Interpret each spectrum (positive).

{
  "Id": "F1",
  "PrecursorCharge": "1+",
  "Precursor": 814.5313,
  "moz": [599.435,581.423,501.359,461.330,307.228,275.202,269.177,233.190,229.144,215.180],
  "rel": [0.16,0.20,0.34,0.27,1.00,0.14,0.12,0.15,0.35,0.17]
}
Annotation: No confident match or formula. tR 10.1 min.

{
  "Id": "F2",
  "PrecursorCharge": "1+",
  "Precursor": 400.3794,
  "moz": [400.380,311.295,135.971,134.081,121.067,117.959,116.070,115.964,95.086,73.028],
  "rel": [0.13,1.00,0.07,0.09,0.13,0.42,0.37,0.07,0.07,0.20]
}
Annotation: Ion formula probably C24H50NO3+. The call may need more than this one scan. tR 10.1 min.
Ranked candidates for C24H50NO3 [M]+: 2-hydroxyethyl-dimethyl-(2-octadecanoyloxyethyl)azanium, CCCCCCCCCCCCCCCCCC(=O)OCC[N+](C)(C)CCO (0.17); not listed (0.83)
Peaks: 73.028 = C3H5O2+; 95.086 = C7H11+; 116.070 = C5H10NO2+; 134.081 = C5H12NO3+; 311.295 = C20H39O2+ (loss of C4H11NO); 400.380 = C24H50NO3+ (precursor)

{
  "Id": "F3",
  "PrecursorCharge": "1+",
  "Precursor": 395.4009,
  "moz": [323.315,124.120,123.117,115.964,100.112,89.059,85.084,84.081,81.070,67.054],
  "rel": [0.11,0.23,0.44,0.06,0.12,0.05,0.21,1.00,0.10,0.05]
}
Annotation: Ion formula probably C25H51N2O+. tR 9.7 min.
Peaks: 67.054 = C5H7+; 81.070 = C6H9+; 84.081 = C5H10N+; 100.112 = C6H14N+; 123.117 = C9H15+

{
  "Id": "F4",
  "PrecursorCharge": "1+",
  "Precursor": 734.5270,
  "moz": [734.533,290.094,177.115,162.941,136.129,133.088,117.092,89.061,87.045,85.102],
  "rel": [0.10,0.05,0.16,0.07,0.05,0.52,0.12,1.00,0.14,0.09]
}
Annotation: Ion formula probably C35H76NO14+. This scan alone may not settle the call. tR 9.8 min.

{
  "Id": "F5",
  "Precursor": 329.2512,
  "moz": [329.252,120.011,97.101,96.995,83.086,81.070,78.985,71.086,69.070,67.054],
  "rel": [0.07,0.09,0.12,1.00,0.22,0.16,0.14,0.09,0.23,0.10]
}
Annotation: Low-mass fragments fit 97.101 C7H13+, 83.086 C6H11+, 81.070 C6H9+, 71.086 C5H11+, 69.070 C5H9+, 67.054 C5H7+. tR 9.8 min.

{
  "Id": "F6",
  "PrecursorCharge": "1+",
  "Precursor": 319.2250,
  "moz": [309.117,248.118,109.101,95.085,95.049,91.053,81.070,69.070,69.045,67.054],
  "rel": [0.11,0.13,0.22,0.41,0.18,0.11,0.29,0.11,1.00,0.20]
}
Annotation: Tentative formulas, best first: C16H27N6O+ (86% of fragment height); C15H31N2O5+ (86% of fragment height). Low-mass fragments fit 109.101 C8H13+, 95.085 C7H11+, 91.053 C7H7+, 81.070 C6H9+, 69.070 C5H9+, 69.045 C3H5N2+, 67.054 C5H7+. tR 10.1 min.

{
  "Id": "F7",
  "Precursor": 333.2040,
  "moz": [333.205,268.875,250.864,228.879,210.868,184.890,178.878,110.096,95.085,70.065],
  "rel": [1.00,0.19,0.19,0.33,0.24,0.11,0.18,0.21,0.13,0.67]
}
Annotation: Low-mass fragments fit 110.096 C7H12N+, 95.085 C7H11+, 70.065 C4H8N+. tR 9.4 min.

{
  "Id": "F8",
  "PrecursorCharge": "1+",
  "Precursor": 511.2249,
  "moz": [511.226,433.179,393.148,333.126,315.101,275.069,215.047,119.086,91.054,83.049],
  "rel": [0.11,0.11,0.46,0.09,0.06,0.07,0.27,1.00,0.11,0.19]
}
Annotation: Ion formula probably C29H36O6P+. tR 9.9 min.
Ranked candidates for C29H35O6P [M+H]+: CC(C)(c1ccccc1)c1ccc(OP2(=O)OCC(CO)(CO)CO2)c(C(C)(C)c2ccccc2)c1 (in silico) (0.10); not listed (0.90)
Peaks: 83.049 = C5H7O+; 91.054 = C7H7+; 119.086 = C9H11+; 215.047 = C9H12O4P+; 333.126 = C18H22O4P+; 433.179 = C23H30O6P+ (loss of C6H6); 511.226 = C29H36O6P+ (precursor)

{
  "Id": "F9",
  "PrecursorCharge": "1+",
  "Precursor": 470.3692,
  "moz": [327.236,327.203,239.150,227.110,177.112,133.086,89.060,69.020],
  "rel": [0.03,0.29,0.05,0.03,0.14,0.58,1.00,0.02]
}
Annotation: [M+NH4]+ of C23H48O8; best candidate, uncertain: CCCCCCCCCOCCOCCOCCOCCOCCOCCOCCO. Likely class: Organooxygen compounds. tR 9.7 min.
Ranked candidates for C23H48O8 [M+NH4]+: CCCCCCCCCOCCOCCOCCOCCOCCOCCOCCO (0.59); not listed (0.41)
Peaks: 89.060 = C4H9O2+; 177.112 = C8H17O4+; 239.150 = C10H23O6+; 327.203 = C14H31O8+

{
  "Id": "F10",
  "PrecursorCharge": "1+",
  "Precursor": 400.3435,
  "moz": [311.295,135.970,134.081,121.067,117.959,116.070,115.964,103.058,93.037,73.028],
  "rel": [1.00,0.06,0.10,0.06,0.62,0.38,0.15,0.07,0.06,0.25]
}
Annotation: Low-mass fragments fit 134.081 C5H12NO3+, 116.070 C5H10NO2+, 73.028 C3H5O2+. tR 10.1 min.

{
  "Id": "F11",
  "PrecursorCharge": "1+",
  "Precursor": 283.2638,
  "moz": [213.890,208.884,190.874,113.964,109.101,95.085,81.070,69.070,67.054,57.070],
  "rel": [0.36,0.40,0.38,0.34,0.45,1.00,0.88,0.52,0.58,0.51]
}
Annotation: C18H35O2+; most likely C18H34O2 as [M+H]+. No structure assigned. tR 9.6 min.
Peaks: 57.070 = C4H9+; 67.054 = C5H7+; 69.070 = C5H9+; 81.070 = C6H9+; 95.085 = C7H11+; 109.101 = C8H13+

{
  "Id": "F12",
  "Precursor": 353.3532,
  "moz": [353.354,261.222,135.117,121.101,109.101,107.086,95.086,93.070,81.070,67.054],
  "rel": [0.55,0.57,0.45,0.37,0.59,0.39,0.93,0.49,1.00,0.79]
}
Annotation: Ion formula probably C22H45N2O+. Another ion of the same compound would help confirm this. tR 9.8 min.
Peaks: 67.054 = C5H7+; 81.070 = C6H9+; 93.070 = C7H9+; 95.086 = C7H11+; 107.086 = C8H11+; 109.101 = C8H13+; 121.101 = C9H13+; 135.117 = C10H15+; 353.354 = C22H45N2O+ (precursor)

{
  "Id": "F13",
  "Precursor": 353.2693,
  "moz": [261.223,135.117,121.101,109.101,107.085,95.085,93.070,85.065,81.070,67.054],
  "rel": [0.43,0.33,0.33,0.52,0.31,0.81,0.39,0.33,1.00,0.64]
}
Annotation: Tentatively the lipid MG 18:3 (C21H36O4, [M+H]+). tR 9.8 min.
Peaks: 67.054 = C5H7+; 81.070 = C6H9+; 85.065 = C5H9O+; 93.070 = C7H9+; 95.085 = C7H11+; 107.085 = C8H11+; 109.101 = C8H13+; 121.101 = C9H13+; 135.117 = C10H15+; 261.223 = C18H29O+ (loss of C3H8O3)

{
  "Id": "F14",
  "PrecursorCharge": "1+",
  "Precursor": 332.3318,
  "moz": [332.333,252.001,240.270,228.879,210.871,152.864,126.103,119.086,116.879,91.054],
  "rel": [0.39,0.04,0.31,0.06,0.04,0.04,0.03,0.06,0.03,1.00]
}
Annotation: Tentatively Benzyl-dimethyl-tetradecylammonium, CCCCCCCCCCCCCC[N+](C)(C)Cc1ccccc1 or a related isomer (C23H42N, [M]+). Likely class: Benzene and substituted derivatives. tR 9.7 min.
Ranked candidates for C23H42N [M]+: Benzyl-dimethyl-tetradecylammonium, CCCCCCCCCCCCCC[N+](C)(C)Cc1ccccc1 (0.50); not listed (0.50)
Peaks: 91.054 = C7H7+; 119.086 = C9H11+; 240.270 = C16H34N+ (loss of C7H8); 332.333 = C23H42N+ (precursor)

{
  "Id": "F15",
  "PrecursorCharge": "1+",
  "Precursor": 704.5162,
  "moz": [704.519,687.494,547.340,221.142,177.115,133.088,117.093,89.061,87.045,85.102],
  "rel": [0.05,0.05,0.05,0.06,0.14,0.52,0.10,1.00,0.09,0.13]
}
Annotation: Ion formula probably C34H74NO13+. tR 10.2 min.

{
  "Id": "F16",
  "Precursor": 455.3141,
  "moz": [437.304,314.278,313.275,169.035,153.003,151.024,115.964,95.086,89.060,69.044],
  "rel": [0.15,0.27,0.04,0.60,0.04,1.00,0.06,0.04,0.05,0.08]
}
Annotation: Precursor loses H2O to 437.304. Low-mass fragments fit 69.044 C3H5N2+. tR 10.2 min.

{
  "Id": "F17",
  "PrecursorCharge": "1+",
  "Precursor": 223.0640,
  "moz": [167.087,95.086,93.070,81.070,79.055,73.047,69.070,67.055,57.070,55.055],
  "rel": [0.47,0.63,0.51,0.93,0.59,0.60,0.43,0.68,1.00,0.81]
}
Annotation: Low-mass fragments fit 95.086 C7H11+, 93.070 C7H9+, 81.070 C6H9+, 79.055 C6H7+, 69.070 C5H9+, 67.055 C5H7+, 57.070 C4H9+, 55.055 C4H7+. tR 9.5 min.

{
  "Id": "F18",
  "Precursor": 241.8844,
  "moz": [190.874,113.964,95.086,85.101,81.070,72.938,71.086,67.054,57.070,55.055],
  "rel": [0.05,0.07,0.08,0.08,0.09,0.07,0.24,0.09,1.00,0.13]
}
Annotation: No confident match or formula. tR 9.5 min.

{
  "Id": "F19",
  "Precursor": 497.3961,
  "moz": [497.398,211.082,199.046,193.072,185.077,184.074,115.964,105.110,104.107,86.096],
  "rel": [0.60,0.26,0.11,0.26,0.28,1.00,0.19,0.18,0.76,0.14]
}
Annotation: Low-mass fragments fit 104.107 C5H14NO+, 86.096 C5H12N+. tR 10.3 min.

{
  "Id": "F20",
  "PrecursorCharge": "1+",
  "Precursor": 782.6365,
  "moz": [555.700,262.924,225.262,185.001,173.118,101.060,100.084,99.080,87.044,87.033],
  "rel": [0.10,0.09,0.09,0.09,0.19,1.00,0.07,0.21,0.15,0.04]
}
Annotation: Low-mass fragments fit 173.118 C9H17O3+, 87.044 C4H7O2+. tR 10.0 min.

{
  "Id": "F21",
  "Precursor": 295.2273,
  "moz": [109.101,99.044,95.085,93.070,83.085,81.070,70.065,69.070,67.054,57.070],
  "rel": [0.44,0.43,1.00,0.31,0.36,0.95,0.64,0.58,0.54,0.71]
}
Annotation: Low-mass fragments fit 109.101 C8H13+, 95.085 C7H11+, 93.070 C7H9+, 83.085 C6H11+, 81.070 C6H9+, 70.065 C4H8N+, 69.070 C5H9+, 67.054 C5H7+, 57.070 C4H9+. tR 9.4 min.

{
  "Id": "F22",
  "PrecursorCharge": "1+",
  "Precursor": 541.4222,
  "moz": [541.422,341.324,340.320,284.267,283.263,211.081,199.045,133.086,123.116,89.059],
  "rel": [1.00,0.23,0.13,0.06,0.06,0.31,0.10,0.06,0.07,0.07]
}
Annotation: Low-mass fragments fit 123.116 C9H15+, 89.059 C4H9O2+. tR 10.0 min.

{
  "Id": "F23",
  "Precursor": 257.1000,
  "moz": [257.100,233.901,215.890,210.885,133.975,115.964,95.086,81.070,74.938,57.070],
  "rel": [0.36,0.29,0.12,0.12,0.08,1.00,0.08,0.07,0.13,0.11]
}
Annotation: Ion formula probably C11H14N4NaO2+. Another ion of the same compound would help confirm this. Much of the strong signal is not assigned to this ion. tR 10.0 min.

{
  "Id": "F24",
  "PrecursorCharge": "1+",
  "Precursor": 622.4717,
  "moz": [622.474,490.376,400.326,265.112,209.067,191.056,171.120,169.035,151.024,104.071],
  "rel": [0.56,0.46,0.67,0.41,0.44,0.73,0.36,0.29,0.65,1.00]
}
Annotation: Low-mass fragments fit 104.071 C4H10NO2+. tR 10.3 min.

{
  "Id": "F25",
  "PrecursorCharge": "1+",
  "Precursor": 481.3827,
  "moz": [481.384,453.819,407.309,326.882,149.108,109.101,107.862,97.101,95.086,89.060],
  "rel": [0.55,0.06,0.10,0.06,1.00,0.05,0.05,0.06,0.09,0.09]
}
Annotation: Tentative formulas, best first: C28H53N2O2S+ (70% of fragment height). Low-mass fragments fit 149.108 C9H13N2+, 109.101 C8H13+, 97.101 C7H13+, 95.086 C7H11+, 89.060 C4H9O2+. tR 10.3 min.

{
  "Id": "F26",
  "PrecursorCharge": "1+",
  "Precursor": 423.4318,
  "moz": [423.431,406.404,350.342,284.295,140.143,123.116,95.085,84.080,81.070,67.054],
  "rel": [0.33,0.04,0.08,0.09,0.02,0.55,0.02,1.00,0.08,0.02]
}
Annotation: Likely N-(2,2,6,6-tetramethylpiperidin-4-yl)octadecanamide, CCCCCCCCCCCCCCCCCC(=O)NC1CC(C)(C)NC(C)(C)C1 or a close isomer (C27H54N2O, [M+H]+). Likely class: Fatty Acyls. tR 10.0 min.
Ranked candidates for C27H54N2O [M+H]+: N-(2,2,6,6-tetramethylpiperidin-4-yl)octadecanamide, CCCCCCCCCCCCCCCCCC(=O)NC1CC(C)(C)NC(C)(C)C1 (0.72); not listed (0.28)
Peaks: 81.070 = C6H9+; 84.080 = C5H10N+; 123.116 = C9H15+; 284.295 = C18H38NO+; 350.342 = C23H44NO+ (loss of C4H11N); 423.431 = C27H55N2O+ (precursor)

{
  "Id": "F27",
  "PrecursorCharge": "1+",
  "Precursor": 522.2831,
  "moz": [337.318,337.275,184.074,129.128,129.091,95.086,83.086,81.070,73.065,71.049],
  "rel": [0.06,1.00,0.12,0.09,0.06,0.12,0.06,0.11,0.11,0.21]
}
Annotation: Probably LPS 18:2, C24H44NO9P, as [M+H]+. tR 10.1 min.
Peaks: 71.049 = C4H7O+; 73.065 = C4H9O+; 81.070 = C6H9+; 83.086 = C6H11+; 95.086 = C7H11+; 129.091 = C7H13O2+; 129.128 = C8H17O+; 184.074 = C5H15NO4P+; 337.275 = C21H37O3+

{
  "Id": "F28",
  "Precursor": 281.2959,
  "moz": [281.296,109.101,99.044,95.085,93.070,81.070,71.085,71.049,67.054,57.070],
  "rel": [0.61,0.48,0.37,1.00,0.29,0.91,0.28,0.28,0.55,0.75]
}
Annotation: Ion formula probably C18H37N2+. tR 9.5 min.
Peaks: 57.070 = C4H9+; 67.054 = C5H7+; 71.085 = C5H11+; 81.070 = C6H9+; 93.070 = C7H9+; 95.085 = C7H11+; 109.101 = C8H13+; 281.296 = C18H37N2+ (precursor)

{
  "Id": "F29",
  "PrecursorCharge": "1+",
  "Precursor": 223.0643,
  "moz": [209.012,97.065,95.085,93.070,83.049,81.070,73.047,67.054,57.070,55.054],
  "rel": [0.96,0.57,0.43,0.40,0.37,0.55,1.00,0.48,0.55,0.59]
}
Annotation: Low-mass fragments fit 95.085 C7H11+, 93.070 C7H9+, 81.070 C6H9+, 67.054 C5H7+, 57.070 C4H9+, 55.054 C4H7+. tR 10.3 min.

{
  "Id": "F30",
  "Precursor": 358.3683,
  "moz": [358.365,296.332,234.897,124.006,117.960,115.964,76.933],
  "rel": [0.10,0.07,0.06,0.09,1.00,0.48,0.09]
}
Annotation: Ion formula probably C22H48NO2+. Much of the strong signal is not assigned to this ion. tR 9.9 min.

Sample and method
Instrument: Orbitrap ID-X
Run details: method: Orbitrap ID-X LC-MS/MS; run type: blank
Dataset: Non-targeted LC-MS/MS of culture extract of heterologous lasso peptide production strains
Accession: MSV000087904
